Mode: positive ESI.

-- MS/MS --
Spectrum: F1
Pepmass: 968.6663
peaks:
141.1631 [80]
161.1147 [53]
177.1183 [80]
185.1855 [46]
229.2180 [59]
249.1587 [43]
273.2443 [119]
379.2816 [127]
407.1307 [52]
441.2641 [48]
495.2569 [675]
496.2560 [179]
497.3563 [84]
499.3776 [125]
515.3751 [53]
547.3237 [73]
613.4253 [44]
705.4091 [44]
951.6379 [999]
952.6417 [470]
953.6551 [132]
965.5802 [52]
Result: Mass differences fit NH3 to 951.6379. By mass alone: 141.1631 C10H21+. No formula scored well. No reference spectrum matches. Eluted at 8.4 min.

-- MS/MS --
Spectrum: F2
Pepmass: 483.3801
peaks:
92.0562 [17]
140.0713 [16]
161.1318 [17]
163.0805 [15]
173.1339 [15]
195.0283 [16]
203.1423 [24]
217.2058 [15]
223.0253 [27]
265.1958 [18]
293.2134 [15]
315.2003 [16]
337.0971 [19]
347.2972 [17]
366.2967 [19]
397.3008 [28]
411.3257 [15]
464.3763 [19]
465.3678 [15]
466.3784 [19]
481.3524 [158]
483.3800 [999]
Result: Ion formula probably C30H52NaO3+. This scan alone may not settle the call. Eluted at 8.9 min.

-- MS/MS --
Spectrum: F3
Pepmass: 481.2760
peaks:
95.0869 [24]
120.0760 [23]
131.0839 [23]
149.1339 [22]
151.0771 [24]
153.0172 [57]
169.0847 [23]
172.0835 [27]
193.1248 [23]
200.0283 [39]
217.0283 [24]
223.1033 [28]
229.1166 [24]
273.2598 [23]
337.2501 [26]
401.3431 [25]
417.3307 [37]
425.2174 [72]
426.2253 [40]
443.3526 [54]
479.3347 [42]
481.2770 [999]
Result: Ion formula probably C24H42NaO8+. Another ion of the same compound would help confirm this. Eluted at 8.6 min.

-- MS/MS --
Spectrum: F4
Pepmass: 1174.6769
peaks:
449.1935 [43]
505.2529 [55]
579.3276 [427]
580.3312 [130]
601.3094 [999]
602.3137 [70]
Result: Ion formula probably C56H106NO20P2+. Another ion of the same compound would help confirm this. Much of the strong signal is not assigned to this ion. Eluted at 8.6 min.

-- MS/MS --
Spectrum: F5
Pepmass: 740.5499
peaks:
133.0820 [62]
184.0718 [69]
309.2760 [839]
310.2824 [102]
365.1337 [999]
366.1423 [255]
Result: The ion is C38H78NO12+. This scan alone may not settle the call. Eluted at 8.8 min.

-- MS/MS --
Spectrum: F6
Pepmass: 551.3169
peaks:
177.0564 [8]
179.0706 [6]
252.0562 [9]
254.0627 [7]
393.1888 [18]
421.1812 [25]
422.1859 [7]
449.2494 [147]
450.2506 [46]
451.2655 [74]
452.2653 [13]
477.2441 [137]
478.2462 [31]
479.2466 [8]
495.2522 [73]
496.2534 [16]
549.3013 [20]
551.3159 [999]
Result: C28H48NaO9+; most likely C28H48O9 as [M+Na]+. No structure assigned. Another ion of the same compound would help confirm this. Eluted at 8.8 min.
Fragment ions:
m/z 179.0706 C10H11O3+
m/z 393.1888 C19H30NaO7+ (C9H18O2 lost)
m/z 421.1812 C20H30NaO8+ (C8H18O lost)
m/z 449.2494 C23H38NaO7+ (C5H10O2 lost)
m/z 477.2441 C24H38NaO8+ (C4H10O lost)
m/z 551.3159 C28H48NaO9+ precursor

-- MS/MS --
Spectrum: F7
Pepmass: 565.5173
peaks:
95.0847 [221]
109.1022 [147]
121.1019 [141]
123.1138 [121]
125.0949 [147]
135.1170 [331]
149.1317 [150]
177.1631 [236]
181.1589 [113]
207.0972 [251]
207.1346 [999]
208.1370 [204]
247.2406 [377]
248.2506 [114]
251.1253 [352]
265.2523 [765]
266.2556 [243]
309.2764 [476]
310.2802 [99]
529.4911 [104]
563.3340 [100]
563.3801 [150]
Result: The ion is C36H69O4+. Eluted at 9.0 min.

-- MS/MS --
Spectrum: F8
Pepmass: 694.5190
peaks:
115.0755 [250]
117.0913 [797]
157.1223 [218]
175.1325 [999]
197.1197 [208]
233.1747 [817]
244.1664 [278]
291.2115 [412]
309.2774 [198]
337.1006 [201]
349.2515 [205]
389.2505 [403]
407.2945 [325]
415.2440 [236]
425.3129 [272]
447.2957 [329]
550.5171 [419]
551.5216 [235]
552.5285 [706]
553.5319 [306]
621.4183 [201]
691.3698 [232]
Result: By mass alone: 157.1223 C9H17O2+, 117.0913 C6H13O2+, 115.0755 C6H11O2+. No formula scored well. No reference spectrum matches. Eluted at 9.0 min.

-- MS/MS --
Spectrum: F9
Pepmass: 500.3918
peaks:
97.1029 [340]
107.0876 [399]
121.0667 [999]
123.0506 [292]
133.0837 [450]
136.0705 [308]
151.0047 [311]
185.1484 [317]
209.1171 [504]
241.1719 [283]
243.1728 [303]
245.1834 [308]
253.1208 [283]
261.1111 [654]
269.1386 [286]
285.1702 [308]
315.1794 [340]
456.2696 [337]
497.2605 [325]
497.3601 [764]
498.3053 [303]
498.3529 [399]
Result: Ion formula probably C28H54NO6+. This scan alone may not settle the call. Eluted at 8.4 min.

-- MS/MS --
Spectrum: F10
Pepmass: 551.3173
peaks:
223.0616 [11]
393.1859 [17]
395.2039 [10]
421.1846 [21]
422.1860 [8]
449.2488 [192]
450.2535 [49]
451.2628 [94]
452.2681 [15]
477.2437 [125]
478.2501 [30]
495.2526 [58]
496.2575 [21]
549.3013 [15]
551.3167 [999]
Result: C28H48NaO9+; most likely C28H48O9 as [M+Na]+. No structure assigned. Another ion of the same compound would help confirm this. Eluted at 8.8 min.
Fragment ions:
m/z 393.1859 C19H30NaO7+ (C9H18O2 lost)
m/z 449.2488 C23H38NaO7+ (C5H10O2 lost)
m/z 477.2437 C24H38NaO8+ (C4H10O lost)
m/z 478.2501 C24H39NaO8+•
m/z 495.2526 C24H40NaO9+ (C4H8 lost)
m/z 551.3167 C28H48NaO9+ precursor

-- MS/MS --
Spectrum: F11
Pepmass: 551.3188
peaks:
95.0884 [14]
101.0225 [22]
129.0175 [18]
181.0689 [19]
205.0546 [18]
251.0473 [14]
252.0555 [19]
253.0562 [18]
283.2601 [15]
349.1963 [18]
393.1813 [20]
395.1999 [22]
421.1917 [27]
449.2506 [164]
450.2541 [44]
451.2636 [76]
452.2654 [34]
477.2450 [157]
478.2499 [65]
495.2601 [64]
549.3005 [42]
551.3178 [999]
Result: C28H48NaO9+; most likely C28H48O9 as [M+Na]+. No structure assigned. Another ion of the same compound would help confirm this. Eluted at 8.7 min.
Fragment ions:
m/z 101.0225 C4H5O3+
m/z 129.0175 C5H5O4+
m/z 349.1963 C18H30NaO5+
m/z 451.2636 C23H40NaO7+ (C5H8O2 lost)
m/z 477.2450 C24H38NaO8+ (C4H10O lost)
m/z 551.3178 C28H48NaO9+ precursor

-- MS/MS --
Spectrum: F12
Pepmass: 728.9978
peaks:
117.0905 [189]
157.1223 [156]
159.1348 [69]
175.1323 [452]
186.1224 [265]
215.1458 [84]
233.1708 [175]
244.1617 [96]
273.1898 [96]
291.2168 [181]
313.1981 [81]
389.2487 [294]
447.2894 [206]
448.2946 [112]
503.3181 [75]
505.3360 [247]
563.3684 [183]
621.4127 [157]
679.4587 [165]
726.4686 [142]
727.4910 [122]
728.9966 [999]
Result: By mass alone: 157.1223 C9H17O2+. No formula scored well. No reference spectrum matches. Eluted at 9.2 min.

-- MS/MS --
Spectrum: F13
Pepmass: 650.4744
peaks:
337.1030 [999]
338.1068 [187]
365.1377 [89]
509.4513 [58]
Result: Ion formula probably C34H69NO8P+. This scan alone may not settle the call. Eluted at 9.1 min.
Fragment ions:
m/z 337.1030 C13H22O8P+

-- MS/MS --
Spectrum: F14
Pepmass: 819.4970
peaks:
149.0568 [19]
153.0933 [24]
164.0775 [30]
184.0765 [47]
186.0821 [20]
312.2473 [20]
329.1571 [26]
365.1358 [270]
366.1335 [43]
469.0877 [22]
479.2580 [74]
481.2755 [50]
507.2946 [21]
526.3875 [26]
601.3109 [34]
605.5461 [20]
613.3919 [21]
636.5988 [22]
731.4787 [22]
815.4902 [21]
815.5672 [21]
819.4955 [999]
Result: No formula scored well. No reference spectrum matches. Eluted at 8.6 min.

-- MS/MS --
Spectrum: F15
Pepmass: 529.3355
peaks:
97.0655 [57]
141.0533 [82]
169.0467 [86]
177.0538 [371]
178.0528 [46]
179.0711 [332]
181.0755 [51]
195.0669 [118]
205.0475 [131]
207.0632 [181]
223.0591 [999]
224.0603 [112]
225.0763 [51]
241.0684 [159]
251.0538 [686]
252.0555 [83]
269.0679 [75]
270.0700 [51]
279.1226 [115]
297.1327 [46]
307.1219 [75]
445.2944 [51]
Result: Ion formula probably C28H49O9+. Another ion of the same compound would help confirm this. Eluted at 8.7 min.
Fragment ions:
m/z 97.0655 C6H9O+
m/z 141.0533 C7H9O3+
m/z 177.0538 C10H9O3+
m/z 223.0591 C11H11O5+
m/z 251.0538 C12H11O6+
m/z 279.1226 C15H19O5+
m/z 297.1327 C15H21O6+
m/z 445.2944 C27H41O5+ (CH8O4 lost)

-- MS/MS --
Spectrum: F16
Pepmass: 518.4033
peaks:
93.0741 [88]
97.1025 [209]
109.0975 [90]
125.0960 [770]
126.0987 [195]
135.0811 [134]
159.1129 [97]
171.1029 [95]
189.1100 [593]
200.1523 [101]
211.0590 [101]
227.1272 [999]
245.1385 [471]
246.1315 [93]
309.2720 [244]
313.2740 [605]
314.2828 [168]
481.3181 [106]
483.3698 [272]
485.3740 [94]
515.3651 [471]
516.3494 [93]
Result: Ion formula probably C28H56NO7+. Eluted at 9.1 min.
Fragment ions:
m/z 125.0960 C8H13O+
m/z 211.0590 C10H11O5+
m/z 227.1272 C12H19O4+
m/z 245.1385 C12H21O5+
m/z 313.2740 C19H37O3+

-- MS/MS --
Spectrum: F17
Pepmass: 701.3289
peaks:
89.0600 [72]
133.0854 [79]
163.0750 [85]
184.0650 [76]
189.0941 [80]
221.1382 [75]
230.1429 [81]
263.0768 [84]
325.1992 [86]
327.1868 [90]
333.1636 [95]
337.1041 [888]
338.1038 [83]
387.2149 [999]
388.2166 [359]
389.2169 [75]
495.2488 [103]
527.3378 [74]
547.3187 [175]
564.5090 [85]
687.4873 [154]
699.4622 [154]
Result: Ranked ion formulas (unconfirmed): C40H44F3N4O4+, score 0.52. Top candidate: [M+H]+ of C40H43F3N4O4. Assuming C40H44F3N4O4+: peaks explained: 263.0768 C11H11N4O4+, 189.0941 C7H11F2N4+, 163.0750 C10H11O2+. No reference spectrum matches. Eluted at 8.4 min.

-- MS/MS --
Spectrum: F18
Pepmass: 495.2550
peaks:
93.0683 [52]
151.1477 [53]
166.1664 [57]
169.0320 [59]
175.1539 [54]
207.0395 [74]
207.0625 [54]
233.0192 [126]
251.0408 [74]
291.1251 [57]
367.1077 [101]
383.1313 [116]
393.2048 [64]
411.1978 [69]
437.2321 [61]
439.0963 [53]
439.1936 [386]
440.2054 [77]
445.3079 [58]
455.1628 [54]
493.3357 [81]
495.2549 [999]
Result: Ion formula probably C24H40NaO9+. Another ion of the same compound would help confirm this. Eluted at 8.4 min.

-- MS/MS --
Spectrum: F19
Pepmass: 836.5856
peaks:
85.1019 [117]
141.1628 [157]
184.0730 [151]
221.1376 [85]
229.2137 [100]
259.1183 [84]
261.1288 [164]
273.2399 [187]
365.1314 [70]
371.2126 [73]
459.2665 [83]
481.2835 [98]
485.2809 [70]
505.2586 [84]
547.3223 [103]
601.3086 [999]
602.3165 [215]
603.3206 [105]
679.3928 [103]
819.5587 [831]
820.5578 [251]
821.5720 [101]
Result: Mass differences fit NH3 to 819.5587. By mass alone: 141.1628 C10H21+. No formula scored well. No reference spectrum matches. Eluted at 8.6 min.

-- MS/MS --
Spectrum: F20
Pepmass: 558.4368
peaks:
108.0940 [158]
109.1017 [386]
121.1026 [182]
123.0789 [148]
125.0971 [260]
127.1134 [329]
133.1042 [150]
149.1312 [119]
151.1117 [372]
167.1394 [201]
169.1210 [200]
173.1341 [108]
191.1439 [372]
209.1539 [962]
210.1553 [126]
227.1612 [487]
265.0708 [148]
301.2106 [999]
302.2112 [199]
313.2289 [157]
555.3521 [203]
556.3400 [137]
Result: Ion formula probably C31H60NO7+. This scan alone may not settle the call. Eluted at 8.9 min.

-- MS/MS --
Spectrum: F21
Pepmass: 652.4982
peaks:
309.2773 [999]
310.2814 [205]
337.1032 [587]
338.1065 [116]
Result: [M+NH4]+ of C34H66O10; a weak lead is CCCCCCCCC=CCCCCCCCC(=O)OCCOCCOCCOCCOCCOCCOCCOCCO or something close to it. Eluted at 8.9 min.
Ranked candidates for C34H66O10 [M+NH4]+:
59% CCCCCCCCC=CCCCCCCCC(=O)OCCOCCOCCOCCOCCOCCOCCOCCO
41% not listed
Fragment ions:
m/z 309.2773 C20H37O2+

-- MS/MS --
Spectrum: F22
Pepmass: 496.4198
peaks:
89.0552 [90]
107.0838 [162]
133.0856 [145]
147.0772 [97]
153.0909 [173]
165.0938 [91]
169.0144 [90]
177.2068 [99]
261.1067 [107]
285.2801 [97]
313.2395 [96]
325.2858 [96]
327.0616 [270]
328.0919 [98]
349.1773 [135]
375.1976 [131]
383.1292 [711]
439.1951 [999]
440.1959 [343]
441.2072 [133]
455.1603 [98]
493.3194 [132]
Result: Ion formula probably C26H58NO7+. This scan alone may not settle the call. Much of the strong signal is not assigned to this ion. Eluted at 8.3 min.

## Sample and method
Species: Homo sapiens
Instrument: maXis
Study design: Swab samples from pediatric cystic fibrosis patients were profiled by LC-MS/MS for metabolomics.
Method: maXis LC-MS/MS
Clinical group: pediatric cystic fibrosis
Dataset: Pediatric CF samples
Keywords: Cystic fibrosis, pediatric
Accession: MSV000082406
